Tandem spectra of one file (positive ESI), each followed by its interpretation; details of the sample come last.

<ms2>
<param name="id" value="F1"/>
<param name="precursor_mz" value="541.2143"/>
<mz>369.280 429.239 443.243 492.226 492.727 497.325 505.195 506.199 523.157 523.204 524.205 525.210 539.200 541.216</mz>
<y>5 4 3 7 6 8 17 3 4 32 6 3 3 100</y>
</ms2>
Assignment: Losses from the precursor: H2O to 523.204, 2 H2O to 505.195. Formula: undetermined. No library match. tR 332 s.

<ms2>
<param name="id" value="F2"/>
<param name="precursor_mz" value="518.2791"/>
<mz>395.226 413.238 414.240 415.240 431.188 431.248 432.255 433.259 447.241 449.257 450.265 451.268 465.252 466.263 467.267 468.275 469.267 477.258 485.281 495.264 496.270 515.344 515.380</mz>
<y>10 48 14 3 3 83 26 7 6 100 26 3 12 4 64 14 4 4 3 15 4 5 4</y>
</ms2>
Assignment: Tentative formulas, best first: C25H44NO8S+, score 0.18. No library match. tR 352 s.

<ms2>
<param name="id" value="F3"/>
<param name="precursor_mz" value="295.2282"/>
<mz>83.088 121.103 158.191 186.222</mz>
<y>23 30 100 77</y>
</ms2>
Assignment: Best ion formula, uncertain: C18H31O3+. Another ion of the same compound would help confirm this. Some main peaks are unassigned, so the spectrum may be mixed. tR 430 s.

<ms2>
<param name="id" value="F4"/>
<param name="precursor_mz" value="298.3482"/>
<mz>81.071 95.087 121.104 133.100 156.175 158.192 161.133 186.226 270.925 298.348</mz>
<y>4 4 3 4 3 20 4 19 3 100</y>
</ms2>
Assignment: The ion is C20H44N+. tR 433 s.

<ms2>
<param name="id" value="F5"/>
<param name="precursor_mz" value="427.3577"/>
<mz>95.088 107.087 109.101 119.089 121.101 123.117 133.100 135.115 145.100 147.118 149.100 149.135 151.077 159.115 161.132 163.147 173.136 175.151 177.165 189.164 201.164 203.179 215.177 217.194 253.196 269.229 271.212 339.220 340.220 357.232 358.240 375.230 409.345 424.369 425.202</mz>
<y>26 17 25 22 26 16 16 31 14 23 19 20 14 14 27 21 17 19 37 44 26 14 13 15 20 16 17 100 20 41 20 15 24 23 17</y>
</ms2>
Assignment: Best ion formula, uncertain: C29H47O2+. This spectrum alone may not be enough to confirm it. tR 456 s.

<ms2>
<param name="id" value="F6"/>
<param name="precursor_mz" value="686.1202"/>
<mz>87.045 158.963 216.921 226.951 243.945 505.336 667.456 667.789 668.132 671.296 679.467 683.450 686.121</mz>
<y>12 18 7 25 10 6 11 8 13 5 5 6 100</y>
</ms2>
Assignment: Reads as inorganic or metal-containing ion. Estimated probability 0.80. tR 696 s.

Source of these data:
Source: Mus musculus
Mass spectrometer: maXis
Study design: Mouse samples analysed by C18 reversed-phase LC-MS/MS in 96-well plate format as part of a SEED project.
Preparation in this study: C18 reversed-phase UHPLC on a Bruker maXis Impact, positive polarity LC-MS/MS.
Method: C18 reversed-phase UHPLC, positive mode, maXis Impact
Dataset: SEED - select analysis files
Keywords: SEED
Accession: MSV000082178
